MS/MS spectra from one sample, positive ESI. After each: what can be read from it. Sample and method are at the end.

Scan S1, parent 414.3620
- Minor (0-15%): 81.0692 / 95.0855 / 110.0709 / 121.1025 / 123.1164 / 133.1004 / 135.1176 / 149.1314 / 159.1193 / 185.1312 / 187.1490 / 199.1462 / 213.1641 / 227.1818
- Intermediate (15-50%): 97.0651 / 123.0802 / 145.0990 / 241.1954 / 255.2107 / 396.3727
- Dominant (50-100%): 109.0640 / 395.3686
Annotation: Small ions: 135.1176 C10H15+, 123.1164 C9H15+, 110.0709 C5H8N3+, 97.0651 C6H9O+, 95.0855 C7H11+. RT 367 s.

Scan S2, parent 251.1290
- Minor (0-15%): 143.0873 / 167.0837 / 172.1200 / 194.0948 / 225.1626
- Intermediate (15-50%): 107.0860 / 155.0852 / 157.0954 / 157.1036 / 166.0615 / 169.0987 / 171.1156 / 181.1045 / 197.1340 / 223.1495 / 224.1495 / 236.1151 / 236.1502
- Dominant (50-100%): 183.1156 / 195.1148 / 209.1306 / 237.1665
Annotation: Small ions: 107.0860 C8H11+. RT 367 s.

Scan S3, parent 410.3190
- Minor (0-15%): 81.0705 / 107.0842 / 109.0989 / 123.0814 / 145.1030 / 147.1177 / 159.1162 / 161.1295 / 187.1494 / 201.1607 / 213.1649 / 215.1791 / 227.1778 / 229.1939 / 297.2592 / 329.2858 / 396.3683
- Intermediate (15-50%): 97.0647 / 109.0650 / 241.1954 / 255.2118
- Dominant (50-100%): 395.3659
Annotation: Small ions: 147.1177 C11H15+, 123.0814 C8H11O+, 109.0650 C7H9O+, 81.0705 C6H9+. RT 368 s.

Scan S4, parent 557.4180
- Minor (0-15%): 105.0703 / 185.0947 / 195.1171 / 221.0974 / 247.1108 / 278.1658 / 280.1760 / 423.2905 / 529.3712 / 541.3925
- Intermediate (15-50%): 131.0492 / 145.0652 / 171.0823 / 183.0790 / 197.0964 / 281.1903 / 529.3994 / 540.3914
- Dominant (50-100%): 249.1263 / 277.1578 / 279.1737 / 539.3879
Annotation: Small ions: 105.0703 C8H9+. RT 370 s.

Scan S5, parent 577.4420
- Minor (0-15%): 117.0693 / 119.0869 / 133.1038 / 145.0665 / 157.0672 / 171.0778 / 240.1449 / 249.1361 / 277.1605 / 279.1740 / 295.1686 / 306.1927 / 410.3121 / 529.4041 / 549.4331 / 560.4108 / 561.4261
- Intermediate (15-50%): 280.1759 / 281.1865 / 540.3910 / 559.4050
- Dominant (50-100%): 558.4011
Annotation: No confident match or formula. RT 371 s.

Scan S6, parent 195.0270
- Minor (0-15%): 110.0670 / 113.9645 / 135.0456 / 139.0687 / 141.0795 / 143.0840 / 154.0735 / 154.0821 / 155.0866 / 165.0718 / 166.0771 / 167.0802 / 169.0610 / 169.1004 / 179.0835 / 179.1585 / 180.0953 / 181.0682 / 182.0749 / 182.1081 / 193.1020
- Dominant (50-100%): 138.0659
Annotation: Not annotated. RT 372 s.

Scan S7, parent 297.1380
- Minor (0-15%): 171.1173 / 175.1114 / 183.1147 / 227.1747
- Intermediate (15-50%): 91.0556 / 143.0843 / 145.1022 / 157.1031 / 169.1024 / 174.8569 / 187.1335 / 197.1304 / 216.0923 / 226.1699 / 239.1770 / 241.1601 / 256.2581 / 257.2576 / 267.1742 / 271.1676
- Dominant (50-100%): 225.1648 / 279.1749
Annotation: Small ions: 171.1173 C13H15+, 145.1022 C11H13+. RT 373 s.

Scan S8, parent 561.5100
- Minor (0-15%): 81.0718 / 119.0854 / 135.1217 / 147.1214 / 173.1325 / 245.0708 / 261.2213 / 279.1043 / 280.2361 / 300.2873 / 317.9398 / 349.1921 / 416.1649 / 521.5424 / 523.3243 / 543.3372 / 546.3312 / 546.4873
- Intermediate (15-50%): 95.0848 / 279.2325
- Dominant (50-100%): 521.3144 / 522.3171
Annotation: Small ions: 173.1325 C13H17+, 119.0854 C9H11+. RT 376 s.

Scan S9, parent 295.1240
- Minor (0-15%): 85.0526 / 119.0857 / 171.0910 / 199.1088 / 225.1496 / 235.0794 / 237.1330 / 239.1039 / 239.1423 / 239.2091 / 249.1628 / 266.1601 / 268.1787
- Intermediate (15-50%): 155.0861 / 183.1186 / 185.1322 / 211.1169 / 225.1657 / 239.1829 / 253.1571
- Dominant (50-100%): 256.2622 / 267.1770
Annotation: Small ions: 155.0861 C12H11+. RT 376 s.

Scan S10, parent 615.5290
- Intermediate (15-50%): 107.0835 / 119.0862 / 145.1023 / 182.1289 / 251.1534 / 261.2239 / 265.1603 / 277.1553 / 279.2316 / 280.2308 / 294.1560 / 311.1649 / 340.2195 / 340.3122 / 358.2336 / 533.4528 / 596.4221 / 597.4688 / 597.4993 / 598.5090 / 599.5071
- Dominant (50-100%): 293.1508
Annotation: Small ions: 119.0862 C9H11+. RT 376 s.

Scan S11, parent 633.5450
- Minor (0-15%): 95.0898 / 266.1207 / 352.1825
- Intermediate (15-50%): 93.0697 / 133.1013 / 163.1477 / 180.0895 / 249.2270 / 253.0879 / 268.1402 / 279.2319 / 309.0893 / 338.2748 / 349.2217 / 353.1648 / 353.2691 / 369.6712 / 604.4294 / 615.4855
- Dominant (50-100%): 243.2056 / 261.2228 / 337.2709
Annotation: Tentative composition C40H73O5+. A better scan would help confirm this. RT 377 s.

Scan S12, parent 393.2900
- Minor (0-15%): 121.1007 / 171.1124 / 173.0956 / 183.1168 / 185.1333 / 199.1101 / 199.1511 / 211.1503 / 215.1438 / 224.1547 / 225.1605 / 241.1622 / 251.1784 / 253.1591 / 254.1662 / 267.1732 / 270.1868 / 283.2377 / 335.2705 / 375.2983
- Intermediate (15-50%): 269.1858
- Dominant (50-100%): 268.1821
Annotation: Tentative formulas, best first: C26H37N2O+, score 0.32. RT 377 s.

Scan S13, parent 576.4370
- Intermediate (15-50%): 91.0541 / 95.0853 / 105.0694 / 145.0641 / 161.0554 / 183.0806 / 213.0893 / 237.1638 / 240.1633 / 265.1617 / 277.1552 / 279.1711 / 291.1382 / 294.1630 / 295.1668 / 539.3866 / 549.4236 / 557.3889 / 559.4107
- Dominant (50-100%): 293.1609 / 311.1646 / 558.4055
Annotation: Small ions: 105.0694 C8H9+, 95.0853 C7H11+, 91.0541 C7H7+. RT 378 s.

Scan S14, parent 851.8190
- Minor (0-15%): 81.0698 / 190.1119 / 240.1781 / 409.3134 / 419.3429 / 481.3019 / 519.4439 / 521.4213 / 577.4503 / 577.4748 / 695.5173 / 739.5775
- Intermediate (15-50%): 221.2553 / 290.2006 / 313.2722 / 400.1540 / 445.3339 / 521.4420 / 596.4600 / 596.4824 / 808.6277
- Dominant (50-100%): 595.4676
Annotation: Small ions: 81.0698 C6H9+. RT 383 s.

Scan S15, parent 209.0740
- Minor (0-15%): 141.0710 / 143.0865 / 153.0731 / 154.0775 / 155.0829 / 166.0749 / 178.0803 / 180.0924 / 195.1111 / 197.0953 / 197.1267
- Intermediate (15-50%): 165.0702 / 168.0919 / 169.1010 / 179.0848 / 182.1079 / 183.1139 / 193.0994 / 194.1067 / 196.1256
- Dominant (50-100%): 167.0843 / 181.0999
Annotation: Small ions: 143.0865 C11H11+. RT 387 s.

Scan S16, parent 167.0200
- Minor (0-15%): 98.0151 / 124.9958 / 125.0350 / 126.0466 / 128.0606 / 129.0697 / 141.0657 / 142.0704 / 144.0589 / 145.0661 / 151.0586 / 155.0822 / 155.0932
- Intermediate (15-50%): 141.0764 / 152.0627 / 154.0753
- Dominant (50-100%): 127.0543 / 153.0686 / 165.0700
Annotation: Unassigned. RT 387 s.

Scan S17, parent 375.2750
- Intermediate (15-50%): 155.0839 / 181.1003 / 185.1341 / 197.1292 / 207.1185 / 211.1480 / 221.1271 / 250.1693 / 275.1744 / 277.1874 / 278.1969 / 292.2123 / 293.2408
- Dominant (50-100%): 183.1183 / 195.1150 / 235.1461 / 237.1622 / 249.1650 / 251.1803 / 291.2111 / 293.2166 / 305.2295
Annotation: Not annotated. RT 389 s.

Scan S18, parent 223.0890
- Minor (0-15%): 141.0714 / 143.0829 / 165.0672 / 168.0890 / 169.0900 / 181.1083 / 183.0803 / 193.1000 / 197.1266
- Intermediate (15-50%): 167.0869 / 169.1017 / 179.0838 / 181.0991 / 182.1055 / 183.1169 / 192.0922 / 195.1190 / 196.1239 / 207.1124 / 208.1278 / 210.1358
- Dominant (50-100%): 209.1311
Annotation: No confident match or formula. RT 390 s.

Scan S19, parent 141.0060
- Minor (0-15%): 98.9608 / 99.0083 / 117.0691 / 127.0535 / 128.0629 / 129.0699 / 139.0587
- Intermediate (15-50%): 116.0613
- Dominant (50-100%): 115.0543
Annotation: Small ions: 99.0083 C4H3O3+. RT 391 s.

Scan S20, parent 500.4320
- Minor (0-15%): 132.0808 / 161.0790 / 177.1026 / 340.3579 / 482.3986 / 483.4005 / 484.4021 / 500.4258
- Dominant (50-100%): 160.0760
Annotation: Tentative formulas, best first: C29H58NO5+, score 0.78. RT 391 s.

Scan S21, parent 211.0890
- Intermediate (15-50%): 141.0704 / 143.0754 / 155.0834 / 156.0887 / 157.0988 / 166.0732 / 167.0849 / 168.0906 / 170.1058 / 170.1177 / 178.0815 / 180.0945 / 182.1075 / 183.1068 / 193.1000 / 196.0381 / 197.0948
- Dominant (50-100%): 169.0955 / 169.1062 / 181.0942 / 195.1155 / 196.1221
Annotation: Small ions: 141.0704 C11H9+. RT 392 s.

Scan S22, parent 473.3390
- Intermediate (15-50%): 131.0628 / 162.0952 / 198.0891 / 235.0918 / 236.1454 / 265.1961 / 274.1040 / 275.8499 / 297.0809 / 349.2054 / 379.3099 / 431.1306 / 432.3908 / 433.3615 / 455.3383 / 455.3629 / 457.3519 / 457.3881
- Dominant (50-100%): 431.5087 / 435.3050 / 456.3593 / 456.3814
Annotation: Unknown. RT 397 s.

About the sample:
MS platform: Xevo TQ MS
Study design: Pure cultures of the hyperparasitic fungus Lecanicillium psalliotae were grown on different solid substrates (oats, brown rice, white rice, coffee) to compare their metabolite profiles. Runs include blanks and a pooled QC.
Run details: run type: blank
Title: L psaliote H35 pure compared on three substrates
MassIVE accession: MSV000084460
